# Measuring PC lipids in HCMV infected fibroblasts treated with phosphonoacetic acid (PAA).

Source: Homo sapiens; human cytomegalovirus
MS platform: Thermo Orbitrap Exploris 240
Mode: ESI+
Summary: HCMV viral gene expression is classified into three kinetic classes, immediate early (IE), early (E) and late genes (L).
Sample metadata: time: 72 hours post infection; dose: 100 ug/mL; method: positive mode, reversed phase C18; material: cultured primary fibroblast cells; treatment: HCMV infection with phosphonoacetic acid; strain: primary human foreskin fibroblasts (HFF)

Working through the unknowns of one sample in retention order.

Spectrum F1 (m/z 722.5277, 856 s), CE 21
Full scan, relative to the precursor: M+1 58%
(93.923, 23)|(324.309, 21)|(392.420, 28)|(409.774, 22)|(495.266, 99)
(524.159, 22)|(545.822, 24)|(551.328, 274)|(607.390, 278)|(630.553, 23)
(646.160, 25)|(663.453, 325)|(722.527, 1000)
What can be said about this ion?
Mass differences fit C3H9N to 663.453. Tentative formulas, best first: C45H73NO4P+ (61% of fragment height). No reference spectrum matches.

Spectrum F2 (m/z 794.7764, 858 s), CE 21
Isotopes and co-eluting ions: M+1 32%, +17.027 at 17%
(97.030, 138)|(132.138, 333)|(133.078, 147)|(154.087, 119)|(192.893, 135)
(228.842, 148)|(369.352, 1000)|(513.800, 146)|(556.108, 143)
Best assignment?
Formula: undetermined. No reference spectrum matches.

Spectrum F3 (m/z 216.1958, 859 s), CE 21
(67.886, 178)|(77.912, 189)|(126.128, 381) C8H16N+|(184.170, 1000) C11H22NO+|(194.094, 196)
(198.185, 712) C12H24NO+|(216.195, 828) C12H26NO2+ (precursor)
Best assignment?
Likely formula C12H25NO2 ([M+H]+, ion C12H26NO2+).

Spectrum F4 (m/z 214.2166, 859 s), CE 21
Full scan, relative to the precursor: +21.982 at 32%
(73.893, 13)|(82.979, 15)|(89.979, 14)|(150.020, 14)|(154.159, 276) C10H20N+
(158.027, 43)|(168.858, 14)|(184.910, 16)|(185.035, 14)|(214.216, 1000) C13H28NO+ (precursor)
Which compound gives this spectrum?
Likely formula C13H27NO ([M+H]+, ion C13H28NO+). This scan alone may not settle the call.

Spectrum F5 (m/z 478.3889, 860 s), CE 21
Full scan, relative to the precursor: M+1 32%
(71.086, 53) C5H11+|(88.112, 1000) C5H14N+|(203.085, 107)|(478.390, 96) C29H52NO4+ (precursor)
Best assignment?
Ion formula probably C29H52NO4+.

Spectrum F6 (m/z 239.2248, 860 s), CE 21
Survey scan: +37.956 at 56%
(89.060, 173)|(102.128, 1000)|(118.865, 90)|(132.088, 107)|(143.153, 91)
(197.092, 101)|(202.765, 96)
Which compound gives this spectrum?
Formula: undetermined. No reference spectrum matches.

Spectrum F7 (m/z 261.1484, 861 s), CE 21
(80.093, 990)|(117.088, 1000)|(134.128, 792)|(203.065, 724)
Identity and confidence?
The ion is C16H21O3+. Another ion of the same compound would help confirm this.

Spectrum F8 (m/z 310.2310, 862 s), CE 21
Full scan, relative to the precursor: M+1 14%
(125.107, 240) C7H13N2+|(207.186, 513) C13H23N2+|(310.231, 1000) C17H32N3S+ (precursor)
What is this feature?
Ion formula probably C17H32N3S+. This scan alone may not settle the call.

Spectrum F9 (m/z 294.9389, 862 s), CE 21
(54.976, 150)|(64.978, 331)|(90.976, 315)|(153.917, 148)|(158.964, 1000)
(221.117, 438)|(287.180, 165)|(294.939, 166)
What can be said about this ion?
Likely inorganic or metal-containing ion.

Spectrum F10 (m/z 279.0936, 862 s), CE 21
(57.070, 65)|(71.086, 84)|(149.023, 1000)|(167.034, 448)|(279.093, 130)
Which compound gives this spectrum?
Formula: undetermined. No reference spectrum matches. The spectrum may be mixed.

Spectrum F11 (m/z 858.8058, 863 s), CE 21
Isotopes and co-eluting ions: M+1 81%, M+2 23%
(147.117, 108) C11H15+|(164.142, 52)|(187.234, 56)|(191.245, 52)|(353.223, 55)
(369.352, 1000) C27H45+|(477.684, 52)|(577.240, 52)|(831.306, 55)|(858.807, 157) C59H104NO2+ (precursor)
Annotation?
A weak lead: CE 32:4, C59H100O2, [M+NH4]+.

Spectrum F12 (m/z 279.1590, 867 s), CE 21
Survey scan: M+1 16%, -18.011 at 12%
(57.070, 64) C4H9+|(71.086, 84) C5H11+|(149.023, 1000) C8H5O3+|(167.034, 376) C8H7O4+|(279.158, 64) C16H23O4+ (precursor)
Which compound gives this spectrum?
Tentatively MEHP, CCCCC(CC)COC(=O)c1ccccc1C(=O)O (C16H22O4, [M+H]+). Class: Benzene and substituted derivatives.
Chance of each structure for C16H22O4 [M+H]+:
  MEHP, CCCCC(CC)COC(=O)c1ccccc1C(=O)O: 0.67
  Octyl hydrogen phthalate, CCCCCCCCOC(=O)c1ccccc1C(=O)O: 0.04
  none of these: 0.29

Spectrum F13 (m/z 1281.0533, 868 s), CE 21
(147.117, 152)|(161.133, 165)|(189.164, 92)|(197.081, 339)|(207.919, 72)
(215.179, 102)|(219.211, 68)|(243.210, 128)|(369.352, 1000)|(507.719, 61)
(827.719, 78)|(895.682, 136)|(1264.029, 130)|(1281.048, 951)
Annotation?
Mass differences fit NH3 to 1264.029. Formula: undetermined. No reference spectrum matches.

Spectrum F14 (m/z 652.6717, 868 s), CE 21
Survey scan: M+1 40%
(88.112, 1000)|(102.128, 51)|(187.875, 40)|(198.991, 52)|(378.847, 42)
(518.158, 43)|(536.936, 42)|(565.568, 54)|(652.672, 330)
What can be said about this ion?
Tentative formulas, best first: C41H86N3O2+ (58% of fragment height). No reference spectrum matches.

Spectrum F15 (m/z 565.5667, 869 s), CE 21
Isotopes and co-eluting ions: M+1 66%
(59.901, 21)|(86.096, 21) C5H12N+|(100.127, 25)|(107.102, 22)|(133.998, 22)
(281.295, 127) C18H37N2+|(282.279, 252) C18H36NO+|(299.305, 227) C18H39N2O+|(309.327, 144) C20H41N2+|(310.310, 229) C20H40NO+
(327.336, 230) C20H43N2O+|(356.846, 24)|(410.341, 26)|(565.566, 1000) C36H73N2O2+ (precursor)
Identity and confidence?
[M+H]+ of C36H72N2O2; probably N-[2-(hexadecanoylamino)ethyl]octadecanamide, CCCCCCCCCCCCCCCCCC(=O)NCCNC(=O)CCCCCCCCCCCCCCC or a near isomer.
Chance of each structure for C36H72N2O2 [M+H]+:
  N-[2-(hexadecanoylamino)ethyl]octadecanamide, CCCCCCCCCCCCCCCCCC(=O)NCCNC(=O)CCCCCCCCCCCCCCC: 0.72
  none of these: 0.28

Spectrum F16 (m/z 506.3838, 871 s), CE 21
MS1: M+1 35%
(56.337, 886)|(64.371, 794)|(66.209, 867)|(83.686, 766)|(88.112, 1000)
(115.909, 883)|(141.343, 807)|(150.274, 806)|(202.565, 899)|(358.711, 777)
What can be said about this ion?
Ion formula probably C30H52NO5+. Some main peaks are unassigned, so the spectrum may be mixed.

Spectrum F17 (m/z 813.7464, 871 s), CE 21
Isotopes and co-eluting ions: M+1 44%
(184.074, 12)|(238.271, 12)|(445.401, 82) C28H54NaO2+|(484.417, 12)|(557.554, 12)
(651.083, 12)|(674.428, 13)|(813.746, 1000) C55H98NaO2+ (precursor)
Annotation?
A weak lead: CE 28:1, C55H98O2, [M+Na]+. Another ion of the same compound would help confirm this.

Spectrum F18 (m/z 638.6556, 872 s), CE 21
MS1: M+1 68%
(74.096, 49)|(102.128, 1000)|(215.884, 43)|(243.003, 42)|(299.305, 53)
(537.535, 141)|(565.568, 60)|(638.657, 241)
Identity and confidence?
Tentative formulas, best first: C40H84N3O2+ (53% of fragment height). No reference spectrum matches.

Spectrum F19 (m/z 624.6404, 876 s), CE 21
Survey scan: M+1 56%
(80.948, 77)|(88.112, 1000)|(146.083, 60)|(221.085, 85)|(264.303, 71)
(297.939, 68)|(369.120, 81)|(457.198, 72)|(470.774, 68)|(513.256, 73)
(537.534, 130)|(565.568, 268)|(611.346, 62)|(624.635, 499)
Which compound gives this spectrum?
Mass differences fit C3H9N to 565.568. Tentative formulas, best first: C39H82N3O2+ (39% of fragment height). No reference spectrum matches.

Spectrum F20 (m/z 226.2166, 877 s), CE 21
(86.097, 49) C5H12N+|(86.989, 23)|(88.869, 25)|(90.004, 27)|(92.876, 22)
(100.112, 27) C6H14N+|(102.128, 24) C6H16N+|(103.131, 37)|(126.128, 94) C8H16N+|(154.159, 75) C10H20N+
(166.160, 28) C11H20N+|(184.170, 25) C11H22NO+|(200.068, 24)|(226.217, 1000) C14H28NO+ (precursor)
Best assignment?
Ion formula probably C14H28NO+.

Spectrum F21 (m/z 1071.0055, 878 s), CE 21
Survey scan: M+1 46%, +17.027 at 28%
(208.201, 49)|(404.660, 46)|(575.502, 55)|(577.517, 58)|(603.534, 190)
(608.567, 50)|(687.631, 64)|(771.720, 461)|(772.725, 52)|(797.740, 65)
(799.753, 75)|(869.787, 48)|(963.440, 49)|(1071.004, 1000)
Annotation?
The ion is C69H132NO6+.

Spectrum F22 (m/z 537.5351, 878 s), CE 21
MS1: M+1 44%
(83.963, 24)|(93.130, 24)|(146.883, 25)|(147.969, 26)|(151.878, 30)
(254.779, 25)|(281.295, 314) C18H37N2+|(282.279, 523) C18H36NO+|(299.306, 426) C18H39N2O+|(311.384, 28)
(340.252, 25)|(509.191, 29)|(524.644, 31)|(537.535, 1000) C34H69N2O2+ (precursor)
What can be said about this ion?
[M+H]+ of C34H68N2O2; a weak lead is N-[2-(hexadecanoylamino)ethyl]hexadecanamide, CCCCCCCCCCCCCCCC(=O)NCCNC(=O)CCCCCCCCCCCCCCC or something close to it. Class: Fatty Acyls. This scan alone may not settle the call.
Chance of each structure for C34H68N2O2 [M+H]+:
  N-[2-(hexadecanoylamino)ethyl]hexadecanamide, CCCCCCCCCCCCCCCC(=O)NCCNC(=O)CCCCCCCCCCCCCCC: 0.63
  none of these: 0.37

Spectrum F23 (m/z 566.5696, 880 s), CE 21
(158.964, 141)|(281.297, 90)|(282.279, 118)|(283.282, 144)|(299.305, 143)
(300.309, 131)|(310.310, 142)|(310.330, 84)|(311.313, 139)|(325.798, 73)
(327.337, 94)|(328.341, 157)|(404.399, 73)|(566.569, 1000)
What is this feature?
The ion is C36H73N2O2+. What was isolated is the M+1 isotope of that ion. The spectrum may be mixed.

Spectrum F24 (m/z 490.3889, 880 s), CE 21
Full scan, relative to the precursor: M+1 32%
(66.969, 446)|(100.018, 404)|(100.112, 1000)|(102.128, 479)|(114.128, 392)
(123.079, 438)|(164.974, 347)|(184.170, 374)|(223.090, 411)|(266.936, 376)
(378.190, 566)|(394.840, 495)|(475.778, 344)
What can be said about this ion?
The ion is C30H52NO4+. Some main peaks are unassigned, so the spectrum may be mixed.

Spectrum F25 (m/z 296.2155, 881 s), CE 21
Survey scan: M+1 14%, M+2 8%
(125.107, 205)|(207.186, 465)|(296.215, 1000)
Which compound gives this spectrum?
Tentative formulas, best first: C16H30N3S+ (72% of fragment height). The first would be C16H29N3S as [M+H]+. If C16H30N3S+: fragments: 207.186 C13H23N2+, 125.107 C7H13N2+. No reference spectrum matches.

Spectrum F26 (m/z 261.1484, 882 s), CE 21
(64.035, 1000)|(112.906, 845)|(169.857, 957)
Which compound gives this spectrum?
Ion formula probably C16H21O3+. This scan alone may not settle the call.

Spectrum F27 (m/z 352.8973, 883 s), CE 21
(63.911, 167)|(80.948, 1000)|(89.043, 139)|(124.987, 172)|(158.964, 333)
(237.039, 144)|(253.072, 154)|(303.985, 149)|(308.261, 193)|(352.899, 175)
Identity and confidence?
Likely inorganic or metal-containing ion.

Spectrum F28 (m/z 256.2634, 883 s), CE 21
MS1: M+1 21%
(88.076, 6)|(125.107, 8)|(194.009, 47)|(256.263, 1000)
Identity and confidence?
The ion is C16H34NO+. May be an in-source fragment.

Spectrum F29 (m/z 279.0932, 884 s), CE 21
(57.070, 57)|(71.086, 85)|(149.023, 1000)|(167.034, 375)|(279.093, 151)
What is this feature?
Formula: undetermined. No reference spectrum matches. The spectrum may be mixed.
